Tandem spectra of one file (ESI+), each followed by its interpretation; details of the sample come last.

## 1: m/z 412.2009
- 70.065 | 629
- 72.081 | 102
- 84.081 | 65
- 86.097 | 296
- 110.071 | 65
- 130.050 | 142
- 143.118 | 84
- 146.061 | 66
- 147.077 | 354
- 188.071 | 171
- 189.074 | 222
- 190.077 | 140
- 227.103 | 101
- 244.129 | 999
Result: Small ions: 147.077 C5H11N2O3+, 143.118 C7H15N2O+, 130.050 C5H8NO3+, 110.071 C5H8N3+, 86.097 C5H12N+, 84.081 C5H10N+, 72.081 C4H10N+, 70.065 C4H8N+. Often a marker: 86.097 (leucine or isoleucine immonium), 70.065 (proline immonium); isomers are possible. Ranked ion formulas (unconfirmed): C18H30N5O4S+, score 0.11. Observed at 63 s.

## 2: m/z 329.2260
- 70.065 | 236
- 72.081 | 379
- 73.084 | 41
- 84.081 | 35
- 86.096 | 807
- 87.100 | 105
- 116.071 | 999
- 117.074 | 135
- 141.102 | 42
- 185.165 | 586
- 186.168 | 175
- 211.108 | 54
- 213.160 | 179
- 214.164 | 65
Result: Ion formula probably C16H30N3O4+. What was isolated is the M+1 isotope of that ion. Estimated probability 0.66. Observed at 115 s.

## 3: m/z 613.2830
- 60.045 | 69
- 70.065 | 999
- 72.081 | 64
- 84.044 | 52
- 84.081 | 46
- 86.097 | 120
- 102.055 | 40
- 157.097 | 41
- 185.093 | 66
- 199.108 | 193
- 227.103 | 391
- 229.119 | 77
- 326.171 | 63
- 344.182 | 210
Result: Ion formula probably C26H41N6O11+. Estimated probability 0.68. Observed at 138 s.
Peak assignments: m/z 60.045 C2H6NO+; m/z 70.065 C4H8N+; m/z 72.081 C4H10N+; m/z 84.044 C4H6NO+; m/z 84.081 C5H10N+; m/z 86.097 C5H12N+; m/z 102.055 C4H8NO2+; m/z 157.097 C7H13N2O2+; m/z 185.093 C8H13N2O3+; m/z 199.108 C9H15N2O3+; m/z 227.103 C10H15N2O4+; m/z 229.119 C10H17N2O4+; m/z 326.171 C15H24N3O5+; m/z 344.182 C15H26N3O6+

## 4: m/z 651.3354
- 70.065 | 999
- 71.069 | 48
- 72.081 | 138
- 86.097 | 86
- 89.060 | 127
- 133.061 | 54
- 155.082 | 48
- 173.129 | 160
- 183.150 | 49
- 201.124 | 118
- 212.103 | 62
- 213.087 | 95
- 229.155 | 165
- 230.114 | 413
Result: Small ions: 173.129 C8H17N2O2+, 89.060 C4H9O2+, 86.097 C5H12N+, 72.081 C4H10N+, 70.065 C4H8N+. Often a marker: 70.065 (proline immonium); isomers are possible. Observed at 196 s.

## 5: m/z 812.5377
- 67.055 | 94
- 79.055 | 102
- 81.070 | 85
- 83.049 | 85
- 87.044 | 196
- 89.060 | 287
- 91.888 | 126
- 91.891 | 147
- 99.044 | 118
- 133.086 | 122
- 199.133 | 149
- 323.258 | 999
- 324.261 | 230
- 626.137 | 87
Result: Small ions: 133.086 C6H13O3+, 99.044 C5H7O2+, 89.060 C4H9O2+, 87.044 C4H7O2+, 83.049 C5H7O+, 81.070 C6H9+, 79.055 C6H7+, 67.055 C5H7+. Often a marker: 89.060 (polyethylene glycol unit); isomers are possible. Observed at 269 s.

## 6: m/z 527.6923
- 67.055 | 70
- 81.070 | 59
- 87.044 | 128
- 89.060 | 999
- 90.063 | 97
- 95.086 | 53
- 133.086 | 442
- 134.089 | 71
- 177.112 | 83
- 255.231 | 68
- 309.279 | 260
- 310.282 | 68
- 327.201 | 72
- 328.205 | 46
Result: Small ions: 133.086 C6H13O3+, 95.086 C7H11+, 89.060 C4H9O2+, 87.044 C4H7O2+, 81.070 C6H9+, 67.055 C5H7+. Often a marker: 133.086 (polyethylene glycol unit), 89.060 (polyethylene glycol unit); isomers are possible. Observed at 373 s.

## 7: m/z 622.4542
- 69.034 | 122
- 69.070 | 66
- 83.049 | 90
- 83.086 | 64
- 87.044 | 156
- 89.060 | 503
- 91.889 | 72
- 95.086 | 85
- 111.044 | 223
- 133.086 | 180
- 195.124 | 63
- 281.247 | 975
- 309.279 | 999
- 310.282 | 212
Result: Small ions: 133.086 C6H13O3+, 111.044 C6H7O2+, 95.086 C7H11+, 89.060 C4H9O2+, 87.044 C4H7O2+, 83.086 C6H11+, 83.049 C5H7O+, 69.070 C5H9+, 69.034 C4H5O+. Often a marker: 133.086 (polyethylene glycol unit), 89.060 (polyethylene glycol unit); isomers are possible. Ranked ion formulas (unconfirmed): C32H64NO10+, score 0.21. Observed at 384 s.

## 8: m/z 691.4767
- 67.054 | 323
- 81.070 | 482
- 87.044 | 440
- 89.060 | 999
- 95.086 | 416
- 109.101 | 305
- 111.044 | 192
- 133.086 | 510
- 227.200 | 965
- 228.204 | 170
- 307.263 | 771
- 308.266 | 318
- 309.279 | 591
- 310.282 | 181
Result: Small ions: 133.086 C6H13O3+, 111.044 C6H7O2+, 109.101 C8H13+, 95.086 C7H11+, 89.060 C4H9O2+, 87.044 C4H7O2+, 81.070 C6H9+, 67.054 C5H7+. Often a marker: 133.086 (polyethylene glycol unit), 89.060 (polyethylene glycol unit); isomers are possible. Ranked ion formulas (unconfirmed): C40H67O9+, score 0.35. Observed at 399 s.

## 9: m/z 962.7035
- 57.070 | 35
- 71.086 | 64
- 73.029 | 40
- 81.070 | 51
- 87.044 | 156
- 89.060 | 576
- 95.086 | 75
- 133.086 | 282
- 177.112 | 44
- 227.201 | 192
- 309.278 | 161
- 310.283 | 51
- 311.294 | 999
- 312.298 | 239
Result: C48H100NO17+; most likely C48H96O17 as [M+NH4]+. No structure assigned. Estimated probability 0.89. Observed at 434 s.
Peak assignments: m/z 71.086 C5H11+; m/z 73.029 C3H5O2+; m/z 81.070 C6H9+; m/z 87.044 C4H7O2+; m/z 89.060 C4H9O2+; m/z 95.086 C7H11+; m/z 133.086 C6H13O3+; m/z 177.112 C8H17O4+; m/z 227.201 C14H27O2+; m/z 311.294 C20H39O2+
Chance of each structure for C48H96O17 [M+NH4]+: CCCCCCCCCCCCCCCCCC(=O)OCCOCCOCCOCCOCCOCCOCCOCCOCCOCCOCCOCCOCCOCCOCCO (in silico) 0.20; something else 0.80

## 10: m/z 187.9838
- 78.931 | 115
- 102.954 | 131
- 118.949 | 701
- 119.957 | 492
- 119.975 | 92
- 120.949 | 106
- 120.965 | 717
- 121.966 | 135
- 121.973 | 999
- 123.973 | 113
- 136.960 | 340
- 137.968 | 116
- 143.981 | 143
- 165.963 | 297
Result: Reads as inorganic or metal-containing ion. Estimated probability 0.80. Observed at 501 s.

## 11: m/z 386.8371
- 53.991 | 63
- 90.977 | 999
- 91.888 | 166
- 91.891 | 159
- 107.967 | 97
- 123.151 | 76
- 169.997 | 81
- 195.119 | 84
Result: Reads as inorganic or metal-containing ion. Estimated probability 0.65. Observed at 501 s.

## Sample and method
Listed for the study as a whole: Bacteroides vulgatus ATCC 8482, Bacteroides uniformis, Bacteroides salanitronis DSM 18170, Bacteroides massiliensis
Instrument: Q Exactive
Study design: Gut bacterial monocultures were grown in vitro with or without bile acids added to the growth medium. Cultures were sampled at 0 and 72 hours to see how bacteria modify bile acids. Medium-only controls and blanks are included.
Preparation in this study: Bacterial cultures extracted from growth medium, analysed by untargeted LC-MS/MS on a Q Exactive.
Sample: strain: Lactobacillus johnsonii; treatment: no bile acids (control); material: bacterial culture; time: 0 h
Dataset: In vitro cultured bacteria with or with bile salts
Keywords: Bile acids, Mono-culture
